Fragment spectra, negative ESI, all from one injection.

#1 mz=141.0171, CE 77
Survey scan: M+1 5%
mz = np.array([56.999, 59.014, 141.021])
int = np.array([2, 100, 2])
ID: Ion formula probably C4H6NaO4-. Another ion of the same compound would help confirm this. Eluted at 18.9 min.
Peaks:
  59.014 C2H3O2- loss of C2H3NaO2

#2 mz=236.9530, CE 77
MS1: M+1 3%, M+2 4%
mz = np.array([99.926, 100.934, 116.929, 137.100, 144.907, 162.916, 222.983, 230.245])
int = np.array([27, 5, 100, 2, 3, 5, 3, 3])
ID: Likely inorganic or metal-containing ion. This scan alone may not settle the call. Eluted at 19.0 min.

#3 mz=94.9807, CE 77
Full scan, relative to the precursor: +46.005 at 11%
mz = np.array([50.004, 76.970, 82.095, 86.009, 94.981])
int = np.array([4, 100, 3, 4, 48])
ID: Composition CH3O3S-; not identified further. This scan alone may not settle the call. Eluted at 19.0 min.
Peaks:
  94.981 precursor
  76.970 CHO2S- loss of H2O
Chance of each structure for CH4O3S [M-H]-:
  0.23 Methanesulfonic acid, CS(=O)(=O)O
  0.03 C=S(=O)(O)O
  0.74 something else

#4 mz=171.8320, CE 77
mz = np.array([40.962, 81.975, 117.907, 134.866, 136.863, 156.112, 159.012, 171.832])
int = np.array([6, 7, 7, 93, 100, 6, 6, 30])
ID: Likely inorganic or metal-containing ion. Eluted at 19.0 min.

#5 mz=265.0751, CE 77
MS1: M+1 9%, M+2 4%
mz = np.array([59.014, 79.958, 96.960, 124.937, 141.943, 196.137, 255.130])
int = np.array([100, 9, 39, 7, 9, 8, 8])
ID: Composition C10H17O6S-; not identified further. This scan alone may not settle the call. Eluted at 19.0 min.
Peaks:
  96.960 HO4S-
  59.014 C2H3O2-

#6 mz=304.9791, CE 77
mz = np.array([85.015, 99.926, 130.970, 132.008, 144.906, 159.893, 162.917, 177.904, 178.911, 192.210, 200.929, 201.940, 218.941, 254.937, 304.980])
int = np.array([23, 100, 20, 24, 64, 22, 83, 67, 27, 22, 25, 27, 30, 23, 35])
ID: Likely inorganic or metal-containing ion. Eluted at 19.0 min.

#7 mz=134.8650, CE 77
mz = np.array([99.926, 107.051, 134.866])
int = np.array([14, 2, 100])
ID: Likely inorganic or metal-containing ion. This scan alone may not settle the call. The spectrum may be mixed. Eluted at 19.0 min.

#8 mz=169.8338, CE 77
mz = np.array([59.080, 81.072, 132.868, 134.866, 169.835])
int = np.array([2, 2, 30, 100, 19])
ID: Likely inorganic or metal-containing ion. Eluted at 19.0 min.

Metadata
Organism or sample type: Escherichia coli
Instrument: Thermo Orbitrap Exploris 240
Strain: clinical isolate
Time: 0 h
Material: bacterial cell pellet
Dose: 4x MIC
Data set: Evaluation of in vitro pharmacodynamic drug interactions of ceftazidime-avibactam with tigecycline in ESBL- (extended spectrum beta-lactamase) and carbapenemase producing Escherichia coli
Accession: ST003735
